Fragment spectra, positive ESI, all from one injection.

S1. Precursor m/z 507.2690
507.2699;100 C22H45NaO9P+ precursor,313.2735;92 C19H37O3+,195.0034;90 C3H9NaO6P+,176.9924;42 C3H7NaO5P+,314.2761;30,415.2257;15 C21H36O6P+ (CH9NaO3 lost),269.0385;15,433.2389;10,489.2559;8 C22H43NaO8P+ (H2O lost),308.9395;8
364.9722;6,434.2397;6,382.9849;5,416.2283;4,353.2700;4,315.2812;3,467.2073;3,176.9636;3,115.0336;3
Assignment: Likely the lipid LPG 16:0 (C22H45O9P, [M+Na]+). It comes off at 6.7 min.

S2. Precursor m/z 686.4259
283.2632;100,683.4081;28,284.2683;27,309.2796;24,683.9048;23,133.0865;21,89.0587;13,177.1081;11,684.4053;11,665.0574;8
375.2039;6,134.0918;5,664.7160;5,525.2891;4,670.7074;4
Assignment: Low-mass fragments fit 133.0865 C6H13O3+, 89.0587 C4H9O2+. It comes off at 7.6 min.

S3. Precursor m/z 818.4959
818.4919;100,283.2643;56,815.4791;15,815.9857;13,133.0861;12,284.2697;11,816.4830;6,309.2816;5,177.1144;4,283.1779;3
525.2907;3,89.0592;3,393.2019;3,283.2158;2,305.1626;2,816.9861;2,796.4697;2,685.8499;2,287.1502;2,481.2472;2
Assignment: Low-mass fragments fit 133.0861 C6H13O3+, 89.0592 C4H9O2+. It comes off at 7.6 min.

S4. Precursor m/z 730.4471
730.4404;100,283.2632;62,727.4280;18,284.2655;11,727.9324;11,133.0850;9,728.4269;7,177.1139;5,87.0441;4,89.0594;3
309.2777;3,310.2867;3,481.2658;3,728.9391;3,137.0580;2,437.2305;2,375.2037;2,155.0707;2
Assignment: Low-mass fragments fit 89.0594 C4H9O2+, 87.0441 C4H7O2+. It comes off at 7.6 min.

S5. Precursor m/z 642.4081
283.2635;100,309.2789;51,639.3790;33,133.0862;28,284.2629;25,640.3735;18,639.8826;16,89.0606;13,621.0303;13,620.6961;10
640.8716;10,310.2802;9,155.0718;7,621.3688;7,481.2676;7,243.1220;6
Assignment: Low-mass fragments fit 133.0862 C6H13O3+, 89.0606 C4H9O2+. It comes off at 7.6 min.

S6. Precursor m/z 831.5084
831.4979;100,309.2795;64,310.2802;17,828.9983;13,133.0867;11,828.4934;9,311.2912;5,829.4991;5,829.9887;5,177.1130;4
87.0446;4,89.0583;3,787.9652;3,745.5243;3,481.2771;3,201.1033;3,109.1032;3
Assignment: Low-mass fragments fit 133.0867 C6H13O3+, 87.0446 C4H7O2+. It comes off at 7.7 min.

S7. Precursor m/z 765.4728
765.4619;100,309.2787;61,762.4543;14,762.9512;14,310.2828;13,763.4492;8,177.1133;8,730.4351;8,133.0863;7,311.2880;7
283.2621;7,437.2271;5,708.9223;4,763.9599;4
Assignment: Neutral losses: H2O + NH3 to 730.4351. Low-mass fragments fit 133.0863 C6H13O3+. It comes off at 7.7 min.

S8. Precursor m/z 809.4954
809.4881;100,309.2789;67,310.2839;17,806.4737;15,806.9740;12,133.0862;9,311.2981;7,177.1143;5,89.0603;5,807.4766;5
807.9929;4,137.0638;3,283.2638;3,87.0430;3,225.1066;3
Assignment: Low-mass fragments fit 133.0862 C6H13O3+, 89.0603 C4H9O2+. It comes off at 7.7 min.

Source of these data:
Organism: Leptospira
MS platform: maXis
Method: C18 LC-MS/MS positive mode, maXis
Medium: minimal medium
Strain: Paris
Project: Leptospira-media-test
Repository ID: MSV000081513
